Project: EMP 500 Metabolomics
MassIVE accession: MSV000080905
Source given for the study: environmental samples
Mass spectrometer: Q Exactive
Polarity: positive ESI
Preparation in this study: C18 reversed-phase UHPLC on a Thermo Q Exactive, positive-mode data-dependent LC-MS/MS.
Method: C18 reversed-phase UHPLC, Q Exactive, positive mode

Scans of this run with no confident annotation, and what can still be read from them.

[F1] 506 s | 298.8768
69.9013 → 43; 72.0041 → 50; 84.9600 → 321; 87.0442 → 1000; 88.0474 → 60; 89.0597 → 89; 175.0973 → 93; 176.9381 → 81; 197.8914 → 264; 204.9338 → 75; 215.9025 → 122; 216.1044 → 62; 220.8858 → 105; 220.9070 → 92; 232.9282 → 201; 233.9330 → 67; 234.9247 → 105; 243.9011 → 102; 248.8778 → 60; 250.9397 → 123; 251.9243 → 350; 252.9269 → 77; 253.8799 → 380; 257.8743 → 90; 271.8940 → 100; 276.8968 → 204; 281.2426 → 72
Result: Reads as inorganic or metal-containing ion. Estimated probability 0.80.

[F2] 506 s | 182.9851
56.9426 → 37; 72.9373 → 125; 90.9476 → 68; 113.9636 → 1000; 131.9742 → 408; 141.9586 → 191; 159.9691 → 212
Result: Reads as inorganic or metal-containing ion. Estimated probability 0.80.

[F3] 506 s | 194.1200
58.0656 → 157 C3H8N+; 73.0287 → 22 C3H5O2+; 82.9333 → 22; 87.0441 → 32 C4H7O2+; 89.0598 → 213; 107.0490 → 30 C7H7O+ loss of C4H9NO; 109.9586 → 30; 111.9682 → 49; 129.9787 → 34; 133.0858 → 67; 135.0440 → 525 C8H7O2+ loss of C3H9N; 136.0475 → 22; 141.9704 → 72; 142.9785 → 65; 147.9671 → 25; 149.0596 → 23 C9H9O2+ loss of C2H7N; 156.9564 → 23; 170.9725 → 135; 176.9717 → 22; 188.9245 → 32; 194.1175 → 1000 C11H16NO2+ (precursor)
Result: Ion C11H16NO2+, likely [M+H]+ of C11H15NO2; structure open. Estimated probability 0.87.

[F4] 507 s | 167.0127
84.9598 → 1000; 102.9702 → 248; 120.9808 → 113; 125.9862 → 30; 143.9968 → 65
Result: Reads as inorganic or metal-containing ion. Estimated probability 0.80.

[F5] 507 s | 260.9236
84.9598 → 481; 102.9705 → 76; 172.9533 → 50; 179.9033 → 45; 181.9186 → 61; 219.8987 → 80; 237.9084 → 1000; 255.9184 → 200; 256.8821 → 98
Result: Reads as inorganic or metal-containing ion. Estimated probability 0.80.

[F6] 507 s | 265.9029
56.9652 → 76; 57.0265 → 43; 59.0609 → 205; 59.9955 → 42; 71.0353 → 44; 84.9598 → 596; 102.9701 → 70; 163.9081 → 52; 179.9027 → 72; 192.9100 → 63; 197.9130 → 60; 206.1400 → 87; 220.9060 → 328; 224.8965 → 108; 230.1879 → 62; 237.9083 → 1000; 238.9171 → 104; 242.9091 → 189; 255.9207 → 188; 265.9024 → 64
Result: Reads as inorganic or metal-containing ion. Estimated probability 0.80.

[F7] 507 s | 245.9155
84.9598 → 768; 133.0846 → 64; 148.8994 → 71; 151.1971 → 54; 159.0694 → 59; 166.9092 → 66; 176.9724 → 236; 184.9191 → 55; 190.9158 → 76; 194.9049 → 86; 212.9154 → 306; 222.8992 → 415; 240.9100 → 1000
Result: Reads as inorganic or metal-containing ion. Estimated probability 0.80.

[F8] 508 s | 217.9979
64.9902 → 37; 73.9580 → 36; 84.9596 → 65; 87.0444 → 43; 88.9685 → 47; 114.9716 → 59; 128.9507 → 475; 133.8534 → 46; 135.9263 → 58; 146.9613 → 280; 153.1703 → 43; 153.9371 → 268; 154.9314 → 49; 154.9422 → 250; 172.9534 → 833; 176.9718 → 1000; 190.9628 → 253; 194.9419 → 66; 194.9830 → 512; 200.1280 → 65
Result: Reads as inorganic or metal-containing ion. Estimated probability 0.80.

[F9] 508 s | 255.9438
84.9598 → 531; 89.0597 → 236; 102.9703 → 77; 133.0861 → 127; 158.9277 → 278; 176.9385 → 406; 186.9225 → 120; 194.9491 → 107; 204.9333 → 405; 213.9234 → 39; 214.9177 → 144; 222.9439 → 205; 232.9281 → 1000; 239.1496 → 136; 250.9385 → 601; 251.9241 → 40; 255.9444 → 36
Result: Reads as inorganic or metal-containing ion. Estimated probability 0.80.

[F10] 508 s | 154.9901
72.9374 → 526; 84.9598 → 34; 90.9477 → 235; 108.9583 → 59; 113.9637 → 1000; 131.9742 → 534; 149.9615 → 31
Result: Reads as inorganic or metal-containing ion. Estimated probability 0.80.

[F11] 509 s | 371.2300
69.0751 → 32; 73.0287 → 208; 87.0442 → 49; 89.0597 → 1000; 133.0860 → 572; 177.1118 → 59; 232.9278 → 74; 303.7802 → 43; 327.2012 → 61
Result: Low-mass fragments fit 133.0860 C6H13O3+, 89.0597 C4H9O2+, 73.0287 C3H5O2+.

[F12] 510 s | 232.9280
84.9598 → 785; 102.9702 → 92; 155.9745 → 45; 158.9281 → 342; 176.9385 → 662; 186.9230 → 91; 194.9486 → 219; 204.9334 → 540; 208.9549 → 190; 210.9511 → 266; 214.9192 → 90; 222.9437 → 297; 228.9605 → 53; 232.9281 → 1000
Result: Reads as inorganic or metal-containing ion. Estimated probability 0.80.

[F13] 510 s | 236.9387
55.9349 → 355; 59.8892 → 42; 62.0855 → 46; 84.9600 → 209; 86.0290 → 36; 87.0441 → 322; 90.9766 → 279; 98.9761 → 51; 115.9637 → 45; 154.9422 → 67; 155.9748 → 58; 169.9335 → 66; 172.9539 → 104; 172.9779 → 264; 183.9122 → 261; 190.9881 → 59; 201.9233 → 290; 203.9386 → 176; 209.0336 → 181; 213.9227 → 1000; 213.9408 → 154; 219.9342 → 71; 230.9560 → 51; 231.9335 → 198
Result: Reads as inorganic or metal-containing ion. Estimated probability 0.80.

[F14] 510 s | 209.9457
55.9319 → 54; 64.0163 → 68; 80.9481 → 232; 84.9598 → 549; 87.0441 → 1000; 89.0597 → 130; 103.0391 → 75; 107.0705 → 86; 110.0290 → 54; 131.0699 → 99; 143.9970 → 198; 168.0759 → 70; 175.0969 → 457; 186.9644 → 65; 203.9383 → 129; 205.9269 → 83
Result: Reads as inorganic or metal-containing ion. A better scan would help confirm this. Estimated probability 0.78.

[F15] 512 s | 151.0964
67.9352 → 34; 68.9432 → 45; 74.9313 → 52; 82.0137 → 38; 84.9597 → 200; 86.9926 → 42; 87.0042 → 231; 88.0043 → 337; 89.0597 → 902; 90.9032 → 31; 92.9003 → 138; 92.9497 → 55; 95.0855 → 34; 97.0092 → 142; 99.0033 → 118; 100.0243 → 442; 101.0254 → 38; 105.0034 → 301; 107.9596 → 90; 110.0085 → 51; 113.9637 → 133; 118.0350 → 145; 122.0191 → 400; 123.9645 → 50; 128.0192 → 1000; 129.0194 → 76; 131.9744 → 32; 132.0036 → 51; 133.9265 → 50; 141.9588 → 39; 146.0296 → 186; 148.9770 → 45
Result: The ion is C6H15O4+. Some main peaks are unassigned, so the spectrum may be mixed.

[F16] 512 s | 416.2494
66.0659 → 48; 73.0286 → 397 C3H5O2+; 89.0597 → 1000 C4H9O2+; 103.0460 → 50; 133.0859 → 524 C6H13O3+; 177.1115 → 90 C8H17O4+; 237.0866 → 56; 313.3186 → 53
Result: Ion C17H38NO10+, likely [M+NH4]+ of C17H34O10; structure open. Class: Carboxylic acids and derivatives. Estimated probability 0.90.
Candidates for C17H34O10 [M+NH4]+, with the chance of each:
- O=COCCOCCOCCOCCOCCOCCOCCOCCO (in silico), p=21%
- not listed, p=79%
